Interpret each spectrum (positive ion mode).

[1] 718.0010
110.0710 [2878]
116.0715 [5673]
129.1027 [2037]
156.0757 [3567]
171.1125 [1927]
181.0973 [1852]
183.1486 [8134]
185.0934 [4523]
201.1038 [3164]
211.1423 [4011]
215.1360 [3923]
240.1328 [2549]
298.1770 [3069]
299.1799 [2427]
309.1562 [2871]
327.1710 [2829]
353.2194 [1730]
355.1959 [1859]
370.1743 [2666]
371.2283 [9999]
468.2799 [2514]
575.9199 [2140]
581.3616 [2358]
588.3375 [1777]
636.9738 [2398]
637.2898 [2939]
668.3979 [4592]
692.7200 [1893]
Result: Low-mass fragments fit 129.1027 C6H13N2O+, 110.0710 C5H8N3+. No confident formula. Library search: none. tR 201 s.

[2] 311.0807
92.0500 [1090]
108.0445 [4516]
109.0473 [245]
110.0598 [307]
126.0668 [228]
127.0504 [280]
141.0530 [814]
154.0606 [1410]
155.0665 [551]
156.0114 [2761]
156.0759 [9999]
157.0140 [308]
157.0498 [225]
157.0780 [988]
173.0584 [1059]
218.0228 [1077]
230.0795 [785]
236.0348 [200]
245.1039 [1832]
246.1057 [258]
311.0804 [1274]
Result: Likely Sulfadimethoxine, COc1cc(NS(=O)(=O)c2ccc(N)cc2)nc(OC)n1 (C12H14N4O4S, [M+H]+). Likely class: Benzene and substituted derivatives. Estimated probability 0.78. tR 233 s.
Chance of each structure for C12H14N4O4S [M+H]+: 0.78 Sulfadimethoxine, COc1cc(NS(=O)(=O)c2ccc(N)cc2)nc(OC)n1 | 0.09 sulphamoprine, COc1cc(OC)nc(NS(=O)(=O)c2ccc(N)cc2)n1 | 0.05 Sulfadoxine, COc1ncnc(NS(=O)(=O)c2ccc(N)cc2)c1OC | 0.08 something else
Assigned peaks: 311.0804: C12H15N4O4S+ precursor | 245.1039: C12H13N4O2+ | 218.0228: C6H8N3O4S+ (*S(=O)(=O)Nc1cc(OC)nc(OC)n1) | 173.0584: C9H7N3O+• | 156.0759: C6H10N3O2+ (*Nc1cc(OC)nc(OC)n1) | 156.0114: C6H6NO2S+ (*S(=O)(=O)c1ccc(N)cc1) | 154.0606: C6H8N3O2+ (*Nc1cc(OC)nc(OC)n1) | 108.0445: C6H6NO+ | 92.0500: C6H6N+ (*c1ccc(N)cc1)

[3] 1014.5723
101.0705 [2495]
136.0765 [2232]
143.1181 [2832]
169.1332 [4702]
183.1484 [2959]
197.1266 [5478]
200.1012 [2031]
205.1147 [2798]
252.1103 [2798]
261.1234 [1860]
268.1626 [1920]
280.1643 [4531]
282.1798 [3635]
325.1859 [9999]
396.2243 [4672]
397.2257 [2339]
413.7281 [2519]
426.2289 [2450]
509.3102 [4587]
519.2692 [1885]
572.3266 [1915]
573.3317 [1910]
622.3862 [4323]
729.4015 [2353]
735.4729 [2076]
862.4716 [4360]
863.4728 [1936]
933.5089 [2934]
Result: Low-mass fragments fit 143.1181 C7H15N2O+, 136.0765 C8H10NO+, 101.0705 C4H9N2O+. No confident formula. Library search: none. tR 274 s.

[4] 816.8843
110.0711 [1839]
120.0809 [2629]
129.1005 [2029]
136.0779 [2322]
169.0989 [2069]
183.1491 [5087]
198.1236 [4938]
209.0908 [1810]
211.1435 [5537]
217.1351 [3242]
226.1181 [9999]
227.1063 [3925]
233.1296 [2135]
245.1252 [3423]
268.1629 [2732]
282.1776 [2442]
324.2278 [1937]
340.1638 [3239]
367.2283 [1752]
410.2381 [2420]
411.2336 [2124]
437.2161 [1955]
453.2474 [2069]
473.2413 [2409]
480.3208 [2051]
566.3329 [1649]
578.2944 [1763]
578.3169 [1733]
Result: Low-mass fragments fit 120.0809 C8H10N+, 110.0711 C5H8N3+. No confident formula. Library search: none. tR 279 s.

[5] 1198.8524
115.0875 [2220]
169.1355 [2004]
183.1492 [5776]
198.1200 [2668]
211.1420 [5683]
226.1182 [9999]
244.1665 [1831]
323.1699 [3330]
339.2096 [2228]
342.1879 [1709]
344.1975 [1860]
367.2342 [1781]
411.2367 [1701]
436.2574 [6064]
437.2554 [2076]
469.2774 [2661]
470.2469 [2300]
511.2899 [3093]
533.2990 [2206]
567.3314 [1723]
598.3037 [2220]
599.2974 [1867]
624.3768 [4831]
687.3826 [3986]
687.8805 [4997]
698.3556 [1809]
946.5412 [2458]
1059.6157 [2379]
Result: Ion C63H112N11O11+, likely [M+H-H2O]+ of C63H113N11O12; structure open. Likely class: Peptidomimetics. Estimated probability 1.00. tR 300 s.
Chance of each structure: 0.27 Alisporivir, CC=CCC(C)C(O)C1C(=O)NC(CC)C(=O)N(C)C(C)C(=O)N(CC)C(C(C)C)C(=O)NC(C(C)C)C(=O)N(C)C(CC(C)C)C(=O)NC(C)C(=O)NC(C)C(=O)N(C)C(CC(C)C)C(=O)N(C)C(CC(C)C)C(=O)N(C)C(C(C)C)C(=O)N1C as [M+H-H2O]+ | 0.07 C=CC=CCC(C)CC1C(=O)NC(CC)C(=O)N(C)CC(=O)N(C)C(CC(C)C)C(=O)NC(C(C)C)C(=O)N(C)C(CC(C)C)C(=O)NC(C)C(=O)NC(C)C(=O)N(C)C(CC(C)C)C(=O)N(C)C(CC(C)C)C(=O)N(C)C(C(C)C)C(=O)N1C as [M+H]+ | 0.66 something else
Assigned peaks: 344.1975: C19H26N3O3+ | 244.1665: C11H22N3O3+ | 226.1182: C10H16N3O3+ | 183.1492: C10H19N2O+ | 115.0875: C5H11N2O+

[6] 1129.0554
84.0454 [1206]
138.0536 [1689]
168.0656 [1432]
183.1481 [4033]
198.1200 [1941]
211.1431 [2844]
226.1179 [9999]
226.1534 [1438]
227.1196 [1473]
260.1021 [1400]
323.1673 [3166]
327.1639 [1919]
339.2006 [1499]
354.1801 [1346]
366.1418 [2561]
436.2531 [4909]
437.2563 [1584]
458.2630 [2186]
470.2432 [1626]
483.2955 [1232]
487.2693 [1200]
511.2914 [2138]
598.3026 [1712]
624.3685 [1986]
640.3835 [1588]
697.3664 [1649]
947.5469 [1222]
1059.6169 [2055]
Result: Low-mass fragments fit 168.0656 C8H10NO3+. No confident formula. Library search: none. tR 300 s.

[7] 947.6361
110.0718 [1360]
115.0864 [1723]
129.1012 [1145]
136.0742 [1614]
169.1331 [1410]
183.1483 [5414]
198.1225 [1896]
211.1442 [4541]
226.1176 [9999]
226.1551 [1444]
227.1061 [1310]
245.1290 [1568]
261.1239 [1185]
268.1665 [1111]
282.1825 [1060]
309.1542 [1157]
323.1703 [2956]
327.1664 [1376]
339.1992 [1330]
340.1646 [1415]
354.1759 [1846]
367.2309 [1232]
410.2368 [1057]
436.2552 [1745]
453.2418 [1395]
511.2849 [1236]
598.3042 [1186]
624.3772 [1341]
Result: Low-mass fragments fit 115.0864 C5H11N2O+. No confident formula. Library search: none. tR 301 s.

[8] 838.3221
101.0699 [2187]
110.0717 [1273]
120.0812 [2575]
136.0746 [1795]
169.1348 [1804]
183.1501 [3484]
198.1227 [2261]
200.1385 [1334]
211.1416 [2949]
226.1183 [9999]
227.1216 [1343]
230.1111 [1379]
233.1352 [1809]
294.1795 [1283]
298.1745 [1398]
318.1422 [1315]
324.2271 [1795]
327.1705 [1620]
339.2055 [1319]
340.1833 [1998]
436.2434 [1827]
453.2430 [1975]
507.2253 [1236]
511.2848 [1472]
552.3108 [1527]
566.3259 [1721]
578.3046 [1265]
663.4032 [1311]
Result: Low-mass fragments fit 120.0812 C8H10N+. No confident formula. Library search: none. tR 303 s.

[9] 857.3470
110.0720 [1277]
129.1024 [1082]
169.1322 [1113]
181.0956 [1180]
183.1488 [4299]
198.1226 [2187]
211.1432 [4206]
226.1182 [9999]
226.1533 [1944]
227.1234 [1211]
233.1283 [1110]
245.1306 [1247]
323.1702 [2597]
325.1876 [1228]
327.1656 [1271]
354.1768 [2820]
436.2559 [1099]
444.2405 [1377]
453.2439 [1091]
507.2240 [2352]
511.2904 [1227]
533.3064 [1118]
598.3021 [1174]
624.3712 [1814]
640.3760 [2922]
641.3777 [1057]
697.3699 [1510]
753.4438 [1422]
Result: Low-mass fragments fit 129.1024 C6H13N2O+. No confident formula. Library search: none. tR 305 s.

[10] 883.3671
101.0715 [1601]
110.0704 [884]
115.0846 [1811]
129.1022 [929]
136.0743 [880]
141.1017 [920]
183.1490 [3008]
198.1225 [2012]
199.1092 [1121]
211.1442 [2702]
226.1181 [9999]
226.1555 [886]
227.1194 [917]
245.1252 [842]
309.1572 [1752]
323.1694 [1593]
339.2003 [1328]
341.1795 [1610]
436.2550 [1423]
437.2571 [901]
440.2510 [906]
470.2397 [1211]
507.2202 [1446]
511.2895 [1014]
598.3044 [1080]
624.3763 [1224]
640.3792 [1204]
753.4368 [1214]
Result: Low-mass fragments fit 129.1022 C6H13N2O+, 110.0704 C5H8N3+, 101.0715 C4H9N2O+. No confident formula. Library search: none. tR 306 s.

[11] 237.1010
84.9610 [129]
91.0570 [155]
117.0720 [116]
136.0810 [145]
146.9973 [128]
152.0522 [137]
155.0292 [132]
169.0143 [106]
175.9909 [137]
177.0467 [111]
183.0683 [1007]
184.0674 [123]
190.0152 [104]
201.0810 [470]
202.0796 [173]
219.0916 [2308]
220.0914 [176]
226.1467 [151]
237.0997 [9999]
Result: Neutral losses: H2O to 219.0916. Ranked ion formulas (unconfirmed): C15H13N2O+ (29% of fragment height). If right, neutral C15H12N2O, [M+H]+. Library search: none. tR 308 s.

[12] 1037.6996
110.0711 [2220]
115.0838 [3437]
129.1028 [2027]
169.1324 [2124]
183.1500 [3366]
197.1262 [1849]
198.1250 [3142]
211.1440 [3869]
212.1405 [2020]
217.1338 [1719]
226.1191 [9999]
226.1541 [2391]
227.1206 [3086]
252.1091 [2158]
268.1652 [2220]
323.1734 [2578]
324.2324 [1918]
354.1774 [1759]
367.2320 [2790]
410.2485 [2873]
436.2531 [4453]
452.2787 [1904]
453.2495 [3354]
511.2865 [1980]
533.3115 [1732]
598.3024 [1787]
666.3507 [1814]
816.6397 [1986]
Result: Low-mass fragments fit 129.1028 C6H13N2O+, 110.0711 C5H8N3+. No confident formula. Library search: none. tR 311 s.

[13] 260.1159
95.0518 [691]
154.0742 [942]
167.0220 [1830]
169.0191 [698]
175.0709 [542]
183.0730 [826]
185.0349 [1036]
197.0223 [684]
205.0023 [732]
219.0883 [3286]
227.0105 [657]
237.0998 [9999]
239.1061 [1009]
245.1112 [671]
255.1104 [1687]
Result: Likely metal adduct ion. Estimated probability 0.73. tR 312 s.

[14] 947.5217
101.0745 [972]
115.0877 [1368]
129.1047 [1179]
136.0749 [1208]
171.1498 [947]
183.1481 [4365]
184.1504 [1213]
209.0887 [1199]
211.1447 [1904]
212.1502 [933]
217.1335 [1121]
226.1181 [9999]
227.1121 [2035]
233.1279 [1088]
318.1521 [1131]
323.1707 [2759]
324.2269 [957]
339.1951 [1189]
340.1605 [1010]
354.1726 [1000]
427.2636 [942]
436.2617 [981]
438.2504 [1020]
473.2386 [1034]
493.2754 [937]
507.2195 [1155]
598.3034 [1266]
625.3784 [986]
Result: Low-mass fragments fit 171.1498 C9H19N2O+. No confident formula. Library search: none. tR 313 s.

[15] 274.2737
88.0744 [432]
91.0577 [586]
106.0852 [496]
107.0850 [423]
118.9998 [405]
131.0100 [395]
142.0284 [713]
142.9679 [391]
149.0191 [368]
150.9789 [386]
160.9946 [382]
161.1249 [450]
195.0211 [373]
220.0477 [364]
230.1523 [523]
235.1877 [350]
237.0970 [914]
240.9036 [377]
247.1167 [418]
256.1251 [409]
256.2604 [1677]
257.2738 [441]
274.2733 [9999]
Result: Best ion formula, uncertain: C16H36NO2+. tR 321 s.

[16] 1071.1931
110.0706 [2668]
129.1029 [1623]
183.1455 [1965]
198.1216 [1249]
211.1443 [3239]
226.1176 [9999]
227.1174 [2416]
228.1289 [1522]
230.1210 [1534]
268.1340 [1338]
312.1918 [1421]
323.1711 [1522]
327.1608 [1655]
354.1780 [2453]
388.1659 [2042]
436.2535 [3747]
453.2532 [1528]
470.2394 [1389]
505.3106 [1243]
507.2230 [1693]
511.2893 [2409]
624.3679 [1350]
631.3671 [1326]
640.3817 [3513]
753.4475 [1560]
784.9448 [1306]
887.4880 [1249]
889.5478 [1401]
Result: Low-mass fragments fit 129.1029 C6H13N2O+, 110.0706 C5H8N3+. No confident formula. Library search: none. tR 327 s.

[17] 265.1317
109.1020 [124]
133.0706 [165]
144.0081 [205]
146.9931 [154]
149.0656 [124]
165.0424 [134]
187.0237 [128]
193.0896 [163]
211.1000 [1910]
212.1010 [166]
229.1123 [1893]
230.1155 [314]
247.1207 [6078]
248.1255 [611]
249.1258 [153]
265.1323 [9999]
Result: Neutral losses: H2O to 247.1207, 3 H2O to 211.1000. No confident formula. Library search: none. tR 367 s.

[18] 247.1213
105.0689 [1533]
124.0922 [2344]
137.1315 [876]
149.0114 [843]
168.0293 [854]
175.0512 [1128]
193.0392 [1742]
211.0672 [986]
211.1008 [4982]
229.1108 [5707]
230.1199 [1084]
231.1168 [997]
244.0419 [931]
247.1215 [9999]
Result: Neutral losses: H2O to 229.1108, 2 H2O to 211.1008. No confident formula. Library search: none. tR 369 s.

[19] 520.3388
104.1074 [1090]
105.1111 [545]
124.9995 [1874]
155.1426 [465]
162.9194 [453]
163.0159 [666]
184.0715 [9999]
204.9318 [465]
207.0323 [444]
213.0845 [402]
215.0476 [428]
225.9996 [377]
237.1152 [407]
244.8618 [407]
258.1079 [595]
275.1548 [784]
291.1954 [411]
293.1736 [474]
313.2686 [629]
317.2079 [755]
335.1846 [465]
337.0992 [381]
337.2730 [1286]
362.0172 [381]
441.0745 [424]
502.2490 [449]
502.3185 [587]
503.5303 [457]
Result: Ion C26H51NO7P+, likely [M+H]+ of C26H50NO7P; structure open. tR 385 s.

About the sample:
Organism: Homo sapiens
MS platform: maXis
Clinical group: healthy
Method: positive ESI, C18 RP-UPLC, maXis Impact, 10 uL injection
Material: breast milk
Extract: methanol-water (4:1)
MassIVE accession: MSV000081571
